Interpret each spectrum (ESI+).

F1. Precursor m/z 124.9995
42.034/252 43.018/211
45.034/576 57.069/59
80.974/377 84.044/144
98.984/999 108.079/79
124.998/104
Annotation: Likely formula C2H5O4P ([M+H]+, ion C2H6O4P+). Retention time: 9.9 min.
Ranked candidates: 39% O=P1(O)OCCO1 as [M+H]+; 8% 2-Hydroxyethyl phosphate, O=P(O)(O)OCCO as [M+H-H2O]+; 53% none of these
Peak formulas, by exact mass: 43.018: C2H3O+; 45.034: C2H5O+; 80.974: H2O3P+; 98.984: H4O4P+

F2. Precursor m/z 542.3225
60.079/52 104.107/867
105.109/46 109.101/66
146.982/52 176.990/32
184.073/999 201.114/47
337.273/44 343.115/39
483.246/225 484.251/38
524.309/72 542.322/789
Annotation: Likely the lipid LPC 20:5 (C28H48NO7P, [M+H]+). Retention time: 9.5 min.
Peak formulas, by exact mass: 104.107: C5H14NO+; 109.101: C8H13+; 184.073: C5H15NO4P+; 337.273: C21H37O3+; 542.322: C28H49NO7P+ precursor

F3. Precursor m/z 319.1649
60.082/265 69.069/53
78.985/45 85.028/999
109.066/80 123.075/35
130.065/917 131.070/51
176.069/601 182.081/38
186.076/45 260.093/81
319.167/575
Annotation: Likely formula C17H22N2O4 ([M+H]+, ion C17H23N2O4+). Likely class: Indoles and derivatives. Retention time: 9.9 min.
Ranked candidates for C17H22N2O4 [M+H]+: 36% C[N+](C)(C)CC(CC(=O)[O-])OC(=O)Cc1c[nH]c2ccccc12; 64% none of these
Peak formulas, by exact mass: 60.082: C3H10N+; 69.069: C5H9+; 85.028: C4H5O2+; 130.065: C9H8N+; 186.076: C8H12NO4+; 260.093: C14H14NO4+; 319.167: C17H23N2O4+ precursor

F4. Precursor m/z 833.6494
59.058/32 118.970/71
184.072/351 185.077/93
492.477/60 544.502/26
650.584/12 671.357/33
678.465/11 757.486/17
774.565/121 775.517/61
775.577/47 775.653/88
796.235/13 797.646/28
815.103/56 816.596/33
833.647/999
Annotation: Likely the lipid SM 44:6;O2 (C49H89N2O6P, [M+H]+). Retention time: 10.0 min.

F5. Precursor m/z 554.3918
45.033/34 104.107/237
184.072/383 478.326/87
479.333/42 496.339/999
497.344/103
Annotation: Best ion formula, uncertain: C26H57N3O7P+. Retention time: 10.0 min.
Peak formulas, by exact mass: 104.107: C5H14NO+; 496.339: C24H51NO7P+

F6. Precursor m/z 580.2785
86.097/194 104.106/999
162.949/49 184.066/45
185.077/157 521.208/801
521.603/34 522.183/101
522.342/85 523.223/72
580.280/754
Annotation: Best ion formula, uncertain: C28H48KNO7P+. Another ion of the same compound would help confirm this. Retention time: 11.3 min.

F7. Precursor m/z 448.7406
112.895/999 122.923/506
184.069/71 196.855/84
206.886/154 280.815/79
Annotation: Reads as inorganic or metal-containing ion. Retention time: 11.2 min.

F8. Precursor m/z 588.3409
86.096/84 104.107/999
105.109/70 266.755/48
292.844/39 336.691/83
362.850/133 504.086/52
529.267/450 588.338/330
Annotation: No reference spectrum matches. No confident formula. Mass differences fit C3H9N to 529.267. Low-mass fragments fit 104.107 C5H14NO+, 86.096 C5H12N+. Commonly read as 104.107 (choline), though other structures fit. Retention time: 11.6 min.

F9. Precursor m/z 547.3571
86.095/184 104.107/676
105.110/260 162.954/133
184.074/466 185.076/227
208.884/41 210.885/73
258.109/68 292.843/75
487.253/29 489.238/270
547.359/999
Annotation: Best ion formula, uncertain: C28H53NO7P+. The selected precursor is its M+1 isotope peak. Retention time: 11.3 min.

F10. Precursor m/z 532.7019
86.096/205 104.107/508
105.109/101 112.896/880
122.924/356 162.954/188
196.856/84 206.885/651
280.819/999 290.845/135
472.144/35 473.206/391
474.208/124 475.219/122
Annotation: Reads as inorganic or metal-containing ion. Retention time: 11.4 min.

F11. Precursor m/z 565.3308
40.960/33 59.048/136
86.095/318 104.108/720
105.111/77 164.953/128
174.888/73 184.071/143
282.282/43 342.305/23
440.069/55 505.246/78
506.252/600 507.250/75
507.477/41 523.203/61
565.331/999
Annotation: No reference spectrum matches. No confident formula. Low-mass fragments fit 104.108 C5H14NO+, 86.095 C5H12N+, 59.048 C3H7O+. Commonly read as 104.108 (choline), though other structures fit. Retention time: 11.1 min.

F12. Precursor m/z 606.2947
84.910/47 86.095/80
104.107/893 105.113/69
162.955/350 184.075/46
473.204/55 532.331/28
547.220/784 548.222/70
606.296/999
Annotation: Likely the lipid LPC 22:6 (C30H50NO7P, [M+K]+). Another ion of the same compound would help confirm this. Retention time: 10.6 min.
Peak formulas, by exact mass: 104.107: C5H14NO+; 162.955: C2H5KO4P+; 184.075: C12H10NO+; 473.204: C21H39KO7P+; 547.220: C27H41KO7P+; 606.296: C30H50KNO7P+ precursor

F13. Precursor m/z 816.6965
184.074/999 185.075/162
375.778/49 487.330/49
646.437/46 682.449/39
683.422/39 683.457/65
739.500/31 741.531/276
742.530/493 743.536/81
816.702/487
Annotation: A weak lead: SM 42:1;O2, C47H95N2O6P, [M+H]+. The selected precursor is its M+1 isotope peak. Retention time: 10.5 min.

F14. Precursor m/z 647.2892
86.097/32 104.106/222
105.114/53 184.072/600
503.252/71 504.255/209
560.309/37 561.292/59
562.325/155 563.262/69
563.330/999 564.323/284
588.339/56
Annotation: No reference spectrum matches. No confident formula. Low-mass fragments fit 105.114 C3H13N4+, 104.106 C5H14NO+. Commonly read as 104.106 (choline), though other structures fit. Retention time: 11.2 min.

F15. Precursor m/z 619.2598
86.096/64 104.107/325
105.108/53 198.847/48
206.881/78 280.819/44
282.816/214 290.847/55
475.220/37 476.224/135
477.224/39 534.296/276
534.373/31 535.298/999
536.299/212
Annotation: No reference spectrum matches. No confident formula. Low-mass fragments fit 104.107 C5H14NO+, 86.096 C5H12N+. Commonly read as 104.107 (choline), though other structures fit. Retention time: 11.1 min.

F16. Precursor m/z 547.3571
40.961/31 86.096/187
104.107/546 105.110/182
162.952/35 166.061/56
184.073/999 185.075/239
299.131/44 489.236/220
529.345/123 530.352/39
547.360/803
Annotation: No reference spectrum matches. No confident formula. Low-mass fragments fit 104.107 C5H14NO+, 86.096 C5H12N+. Commonly read as 104.107 (choline), though other structures fit. Retention time: 10.7 min.

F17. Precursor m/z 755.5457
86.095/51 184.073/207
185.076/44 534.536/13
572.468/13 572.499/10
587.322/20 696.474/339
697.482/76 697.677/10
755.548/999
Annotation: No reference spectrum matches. Formula candidates: C40H81KN2O6P+ (70% of fragment height). Mass differences fit C3H9N to 696.474. Retention time: 10.5 min.

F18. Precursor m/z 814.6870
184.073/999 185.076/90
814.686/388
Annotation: Likely the lipid SM 42:2;O2 (C47H93N2O6P, [M+H]+). The selected precursor is its M+1 isotope peak. Retention time: 10.1 min.

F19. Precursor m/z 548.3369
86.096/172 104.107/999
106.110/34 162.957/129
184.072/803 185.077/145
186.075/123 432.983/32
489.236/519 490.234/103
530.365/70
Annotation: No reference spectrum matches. No confident formula. Low-mass fragments fit 104.107 C5H14NO+, 86.096 C5H12N+. Commonly read as 104.107 (choline), though other structures fit. Retention time: 11.0 min.

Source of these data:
Source: Homo sapiens
MS platform: 6545 Q-TOF LC/MS
Study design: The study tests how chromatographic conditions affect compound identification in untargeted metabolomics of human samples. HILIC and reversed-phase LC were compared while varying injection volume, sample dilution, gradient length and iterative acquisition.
Dose: 10 uL injection
Study: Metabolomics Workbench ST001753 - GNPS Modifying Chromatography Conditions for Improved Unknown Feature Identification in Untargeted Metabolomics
Tags: GNPS
